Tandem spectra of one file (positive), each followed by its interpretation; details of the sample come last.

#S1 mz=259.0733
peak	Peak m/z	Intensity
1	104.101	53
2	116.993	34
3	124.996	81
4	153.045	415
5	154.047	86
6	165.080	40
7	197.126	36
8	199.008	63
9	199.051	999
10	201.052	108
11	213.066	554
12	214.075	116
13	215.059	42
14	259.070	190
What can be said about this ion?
Precursor loses CH2O2 to 213.066, C2H4O2 to 199.051. Ranked ion formulas (unconfirmed): C10H15N2O4S+ 0.59. Top candidate: [M+H]+ of C10H14N2O4S. If C10H15N2O4S+: fragments: 213.066 C9H13N2O2S+, 199.051 C8H11N2O2S+, 124.996 C4HN2O3+. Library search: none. Elutes at 0.7 min.

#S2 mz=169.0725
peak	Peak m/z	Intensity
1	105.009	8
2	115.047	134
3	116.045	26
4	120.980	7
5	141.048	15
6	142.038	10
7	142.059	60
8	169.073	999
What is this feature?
Precursor loses HCN to 142.059. Ranked ion formulas (unconfirmed): C6H9N4O2+ 0.56. Top candidate: [M+H]+ of C6H8N4O2. If C6H9N4O2+: main product ions: 142.059 C5H8N3O2+, 116.045 C3H6N3O2+, 115.047 C4H7N2O2+. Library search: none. Elutes at 2.6 min.

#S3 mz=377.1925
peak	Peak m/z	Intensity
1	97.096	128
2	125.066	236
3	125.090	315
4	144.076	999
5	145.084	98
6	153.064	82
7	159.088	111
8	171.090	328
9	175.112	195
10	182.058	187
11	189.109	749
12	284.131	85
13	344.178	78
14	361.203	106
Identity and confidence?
Tentative composition C21H29O6+. A better scan would help confirm this. (p = 0.57). Elutes at 3.4 min.
Fragment ions: 145.084: C7H13O3+; 189.109: C9H17O4+
Chance of each structure for C21H28O6 [M+H]+: picrasin B, COC1=C(C)C2CC(=O)OC3CC4C(C)CC(O)C(=O)C4(C)C(C1=O)C32C 0.08; CC12CC(C=O)C(=O)C=C1CCC1C2C(O)CC2(C)C1CCC2(O)C(=O)O 0.07; COC1=CCC2CC3OC(O)CC4C(C)=C(OC)C(=O)C(C2(C)C1=O)C34C 0.03; something else 0.82

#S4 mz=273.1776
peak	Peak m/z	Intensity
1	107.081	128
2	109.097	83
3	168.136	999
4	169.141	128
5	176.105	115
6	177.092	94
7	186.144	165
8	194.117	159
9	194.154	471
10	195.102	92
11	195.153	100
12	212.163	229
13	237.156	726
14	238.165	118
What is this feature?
Tentatively N-octanoylglutamine, CCCCCCCC(=O)NC(CCC(N)=O)C(=O)O or a related isomer (C13H24N2O4, [M+H]+). A better scan would help confirm this. (p = 0.56). Elutes at 3.6 min.
Fragment ions: 107.081: C3H11N2O2+; 168.136: C10H18NO+; 176.105: C11H14NO+ (loss of C2H11NO3); 194.117: C11H16NO2+ (loss of C2H9NO2); 194.154: C12H20NO+ (loss of CH5NO3); 212.163: C12H22NO2+ (loss of CH3NO2); 237.156: C13H21N2O2+ (loss of 2 H2O)
Chance of each structure for C13H24N2O4 [M+H]+: N-octanoylglutamine, CCCCCCCC(=O)NC(CCC(N)=O)C(=O)O 0.28; something else 0.72

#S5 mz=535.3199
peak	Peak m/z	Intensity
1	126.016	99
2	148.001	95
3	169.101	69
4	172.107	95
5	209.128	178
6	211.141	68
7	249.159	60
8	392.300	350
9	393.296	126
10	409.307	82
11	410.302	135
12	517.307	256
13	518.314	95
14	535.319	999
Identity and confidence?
Precursor loses H2O to 517.307. Ranked ion formulas (unconfirmed): C29H47N2O5S+ 0.24. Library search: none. Elutes at 4.1 min.

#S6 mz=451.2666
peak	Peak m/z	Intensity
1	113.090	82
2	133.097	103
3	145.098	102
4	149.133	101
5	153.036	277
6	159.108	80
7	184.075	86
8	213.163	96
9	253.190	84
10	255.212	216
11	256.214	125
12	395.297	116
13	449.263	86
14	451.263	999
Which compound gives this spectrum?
No formula scored well. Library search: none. Elutes at 5.1 min.

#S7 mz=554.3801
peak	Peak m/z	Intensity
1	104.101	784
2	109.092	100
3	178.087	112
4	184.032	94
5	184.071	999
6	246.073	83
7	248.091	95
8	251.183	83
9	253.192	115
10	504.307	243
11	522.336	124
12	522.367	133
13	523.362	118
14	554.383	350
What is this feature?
Tentative composition C27H57NO8P+. A better scan would help confirm this. Elutes at 5.2 min.

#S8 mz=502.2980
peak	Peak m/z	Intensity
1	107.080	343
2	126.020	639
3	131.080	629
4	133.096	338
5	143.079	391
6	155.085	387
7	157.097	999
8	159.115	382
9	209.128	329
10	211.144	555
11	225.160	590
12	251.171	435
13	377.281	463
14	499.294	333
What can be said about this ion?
Tentative composition C29H44NO4S+. Possibly formed in the source. (p = 0.85). Elutes at 5.3 min.
Fragment ions: 126.020: C2H8NO3S+; 155.085: C12H11+; 159.115: C12H15+; 211.144: C16H19+; 225.160: C17H21+

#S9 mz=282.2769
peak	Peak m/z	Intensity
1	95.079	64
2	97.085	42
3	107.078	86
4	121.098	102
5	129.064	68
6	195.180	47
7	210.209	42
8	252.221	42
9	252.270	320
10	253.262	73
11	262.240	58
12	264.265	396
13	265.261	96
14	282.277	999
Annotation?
The ion is C18H36NO+. A better scan would help confirm this. Elutes at 5.4 min.

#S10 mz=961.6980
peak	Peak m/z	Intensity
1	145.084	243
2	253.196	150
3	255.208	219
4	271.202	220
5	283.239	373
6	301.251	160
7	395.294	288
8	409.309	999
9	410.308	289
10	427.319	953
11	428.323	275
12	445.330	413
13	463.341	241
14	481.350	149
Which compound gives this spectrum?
Tentative composition C56H97O12+. A better scan would help confirm this. (p = 0.75). Elutes at 5.6 min.
Fragment ions: 145.084: C7H13O3+; 255.208: C19H27+; 271.202: C19H27O+; 283.239: C21H31+; 301.251: C21H33O+; 427.319: C28H43O3+; 445.330: C28H45O4+; 463.341: C28H47O5+; 481.350: C28H49O6+

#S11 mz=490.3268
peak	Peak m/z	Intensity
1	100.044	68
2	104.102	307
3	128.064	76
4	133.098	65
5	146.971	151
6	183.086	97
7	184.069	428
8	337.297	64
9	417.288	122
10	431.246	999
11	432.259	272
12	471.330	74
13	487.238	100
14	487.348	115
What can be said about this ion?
Tentatively the lipid LPC O-15:0 (C23H50NO6P, [M+Na]+). (p = 0.56). Elutes at 5.8 min.
Fragment ions: 431.246: C20H41NaO6P+ (loss of C3H9N)

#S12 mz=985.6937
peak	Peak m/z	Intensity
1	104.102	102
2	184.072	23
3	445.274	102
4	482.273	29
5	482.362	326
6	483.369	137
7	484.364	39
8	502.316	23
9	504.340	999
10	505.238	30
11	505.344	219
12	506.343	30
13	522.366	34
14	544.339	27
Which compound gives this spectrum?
Tentative composition C48H104N2NaO12P2+. A better scan would help confirm this. (p = 0.81). Elutes at 6.1 min.

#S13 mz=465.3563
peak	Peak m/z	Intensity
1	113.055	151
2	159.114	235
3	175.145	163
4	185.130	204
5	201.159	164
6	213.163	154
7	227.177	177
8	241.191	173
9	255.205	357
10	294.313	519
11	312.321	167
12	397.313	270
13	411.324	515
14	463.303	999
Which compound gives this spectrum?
Tentative composition C28H49O5+. Elutes at 6.5 min.

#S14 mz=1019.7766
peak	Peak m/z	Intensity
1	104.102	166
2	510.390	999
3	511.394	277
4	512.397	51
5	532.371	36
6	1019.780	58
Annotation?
Tentatively the lipid LPC O-18:0 (C26H56NO6P, [2M+H]+). Another ion of the same compound would help confirm this. (p = 0.65). Elutes at 6.6 min.

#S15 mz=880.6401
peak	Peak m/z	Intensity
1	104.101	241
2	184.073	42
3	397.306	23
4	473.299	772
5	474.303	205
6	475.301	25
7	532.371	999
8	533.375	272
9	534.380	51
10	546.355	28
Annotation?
Tentatively the lipid PC 42:4;O2 (C50H92NO10P, [M+H-H2O]+). (p = 0.62). Elutes at 6.6 min.
Fragment ions: 532.371: C28H55NO6P+

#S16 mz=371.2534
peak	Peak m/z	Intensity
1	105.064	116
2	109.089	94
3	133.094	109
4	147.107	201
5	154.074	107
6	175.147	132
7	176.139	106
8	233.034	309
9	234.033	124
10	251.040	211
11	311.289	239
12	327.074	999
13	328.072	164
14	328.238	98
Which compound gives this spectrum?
Tentative composition C22H36NaO3+. Another ion of the same compound would help confirm this. Much of the strong signal is not assigned to this ion. Elutes at 6.6 min.

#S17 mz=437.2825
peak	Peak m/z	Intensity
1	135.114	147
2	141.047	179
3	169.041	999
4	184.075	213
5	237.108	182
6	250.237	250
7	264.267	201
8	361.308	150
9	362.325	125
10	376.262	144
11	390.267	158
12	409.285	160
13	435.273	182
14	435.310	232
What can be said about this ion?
Precursor loses CO to 409.285. Ranked ion formulas (unconfirmed): C24H41N2O3S+ 0.38. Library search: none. Elutes at 6.8 min.

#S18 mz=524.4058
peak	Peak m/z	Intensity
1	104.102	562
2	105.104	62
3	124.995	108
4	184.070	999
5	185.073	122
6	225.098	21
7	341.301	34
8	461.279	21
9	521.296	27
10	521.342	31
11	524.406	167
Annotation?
Tentatively the lipid LPC O-19:0 (C27H58NO6P, [M+H]+). A better scan would help confirm this. (p = 0.62). Elutes at 6.9 min.
Fragment ions: 184.070: C5H15NO4P+; 524.406: C27H59NO6P+ (precursor)

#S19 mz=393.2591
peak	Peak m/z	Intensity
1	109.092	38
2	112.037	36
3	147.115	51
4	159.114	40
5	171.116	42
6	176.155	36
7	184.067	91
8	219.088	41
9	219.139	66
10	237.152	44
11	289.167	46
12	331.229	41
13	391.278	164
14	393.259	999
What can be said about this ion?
Tentative composition C21H38NaO5+. Another ion of the same compound would help confirm this. Elutes at 7.2 min.

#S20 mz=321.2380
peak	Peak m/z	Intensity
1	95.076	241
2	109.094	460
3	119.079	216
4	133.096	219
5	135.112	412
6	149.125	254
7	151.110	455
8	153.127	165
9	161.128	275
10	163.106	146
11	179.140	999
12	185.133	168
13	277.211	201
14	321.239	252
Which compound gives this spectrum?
Small ions: 119.079 C4H11N2O2+. No formula scored well. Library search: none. Elutes at 7.2 min.

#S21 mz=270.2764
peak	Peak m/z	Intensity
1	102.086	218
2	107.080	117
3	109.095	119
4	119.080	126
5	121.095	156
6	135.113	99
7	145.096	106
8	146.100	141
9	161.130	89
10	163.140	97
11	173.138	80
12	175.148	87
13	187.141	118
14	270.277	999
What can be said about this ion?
Tentative composition C17H36NO+. A better scan would help confirm this. Elutes at 7.4 min.

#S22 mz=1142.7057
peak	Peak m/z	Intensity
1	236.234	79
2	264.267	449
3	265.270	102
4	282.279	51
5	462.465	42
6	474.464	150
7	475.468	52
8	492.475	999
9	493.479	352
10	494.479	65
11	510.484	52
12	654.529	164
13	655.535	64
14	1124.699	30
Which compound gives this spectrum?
Tentatively Fuc-iGb3Cer d18:1/14:0, CCCCCCCCCCCCCC=CC(O)C(COC1OC(CO)C(OC2OC(CO)C(O)C(OC3OC(CO)C(O)C(O)C3OC3OC(C)C(O)C(O)C3O)C2O)C(O)C1O)NC(=O)CCCCCCCCCCCCC or a related isomer (C56H103NO22, [M+H]+). Class: Sphingolipids. (p = 0.52). Elutes at 7.5 min.
Fragment ions: 236.234: C16H30N+; 264.267: C18H34N+; 282.279: C18H36NO+; 462.465: C31H60NO+; 474.464: C32H60NO+; 492.475: C32H62NO2+; 510.484: C32H64NO3+; 654.529: C38H72NO7+
Chance of each structure for C56H103NO22 [M+H]+: Fuc-iGb3Cer d18:1/14:0, CCCCCCCCCCCCCC=CC(O)C(COC1OC(CO)C(OC2OC(CO)C(O)C(OC3OC(CO)C(O)C(O)C3OC3OC(C)C(O)C(O)C3O)C2O)C(O)C1O)NC(=O)CCCCCCCCCCCCC 0.15; CCCCCCCCCCCCCC=CC(O)C(COC1OC(CO)C(OC2OC(CO)C(O)C(OC3OC(CO)C(O)C(O)C3O)C2OC2OC(C)C(O)C(O)C2O)C(O)C1O)NC(=O)CCCCCCCCCCCCC (in silico) 0.08; something else 0.77

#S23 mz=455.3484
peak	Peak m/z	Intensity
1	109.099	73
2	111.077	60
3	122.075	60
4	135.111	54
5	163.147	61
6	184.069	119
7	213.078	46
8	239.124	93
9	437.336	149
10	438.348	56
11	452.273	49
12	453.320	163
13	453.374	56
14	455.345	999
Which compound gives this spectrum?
Precursor loses H2O to 437.336. Small ions: 163.147 C12H19+. No formula scored well. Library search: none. Elutes at 7.7 min.

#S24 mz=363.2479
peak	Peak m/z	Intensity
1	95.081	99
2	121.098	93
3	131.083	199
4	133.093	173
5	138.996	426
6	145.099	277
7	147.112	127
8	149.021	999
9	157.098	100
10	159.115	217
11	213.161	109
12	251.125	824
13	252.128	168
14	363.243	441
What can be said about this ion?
C20H36NaO4+; most likely C20H36O4 as [M+Na]+. No structure assigned. A better scan would help confirm this. (p = 0.84). Elutes at 7.8 min.
Fragment ions: 159.115: C12H15+; 251.125: C12H20NaO4+; 363.243: C20H36NaO4+ (precursor)
Chance of each structure for C20H36O4 [M+Na]+: Bis(2-ethylhexyl), CCCCC(CC)COC(=O)C=CC(=O)OCC(CC)CCCC 0.30; bis(6-methylheptyl) (Z)-but-2-enedioate, CC(C)CCCCCOC(=O)C=CC(=O)OCCCCCC(C)C 0.13; 2-Butenedioic acid (2Z)-, dioctyl ester, CCCCCCCCOC(=O)C=CC(=O)OCCCCCCCC 0.08; something else 0.49

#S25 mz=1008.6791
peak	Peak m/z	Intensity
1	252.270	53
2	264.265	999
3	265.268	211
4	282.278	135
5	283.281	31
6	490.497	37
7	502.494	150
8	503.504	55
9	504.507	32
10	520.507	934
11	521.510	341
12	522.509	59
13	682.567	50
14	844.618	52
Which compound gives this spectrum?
Tentatively CCCCCCCCCCCCCC=CC(O)C(COC1OC(CO)C(OC2OC(CO)C(O)C(O)C2O)C(OC2OC(C)C(O)C(O)C2O)C1O)NC(=O)CCCCCCCCCCCCCCC or a related isomer (C52H97NO17, [M+H]+). Much of the strong signal is not assigned to this ion. Elutes at 8.1 min.

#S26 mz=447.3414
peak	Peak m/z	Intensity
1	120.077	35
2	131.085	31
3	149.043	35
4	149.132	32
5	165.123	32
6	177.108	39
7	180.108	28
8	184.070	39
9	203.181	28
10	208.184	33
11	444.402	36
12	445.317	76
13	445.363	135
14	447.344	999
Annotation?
Small ions: 149.132 C11H17+, 131.085 C10H11+. No formula scored well. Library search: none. Elutes at 8.3 min.

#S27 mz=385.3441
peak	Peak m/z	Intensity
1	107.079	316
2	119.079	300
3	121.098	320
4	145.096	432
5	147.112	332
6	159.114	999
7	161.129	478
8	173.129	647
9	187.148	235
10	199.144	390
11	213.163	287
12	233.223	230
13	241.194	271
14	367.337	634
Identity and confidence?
Tentative composition C27H45O+. Much of the strong signal is not assigned to this ion. Elutes at 8.7 min.

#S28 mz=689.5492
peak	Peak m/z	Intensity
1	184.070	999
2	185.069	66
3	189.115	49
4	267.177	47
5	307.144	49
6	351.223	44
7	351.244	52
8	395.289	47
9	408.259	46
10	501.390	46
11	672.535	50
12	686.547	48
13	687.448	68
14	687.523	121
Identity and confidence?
Ranked ion formulas (unconfirmed): C38H77N2O6S+ 0.08. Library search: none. Elutes at 9.2 min.

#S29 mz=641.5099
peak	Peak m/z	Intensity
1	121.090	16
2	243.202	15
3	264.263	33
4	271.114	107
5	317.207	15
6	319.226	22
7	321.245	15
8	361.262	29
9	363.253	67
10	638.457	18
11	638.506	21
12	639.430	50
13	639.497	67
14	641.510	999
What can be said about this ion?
Tentative composition C41H69O5+. A better scan would help confirm this. Elutes at 9.4 min.

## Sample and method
Source given for the study: animalia
Instrument: maXis
Preparation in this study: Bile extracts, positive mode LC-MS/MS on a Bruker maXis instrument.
Method: positive mode LC-MS/MS, maXis
Material: bile
Study: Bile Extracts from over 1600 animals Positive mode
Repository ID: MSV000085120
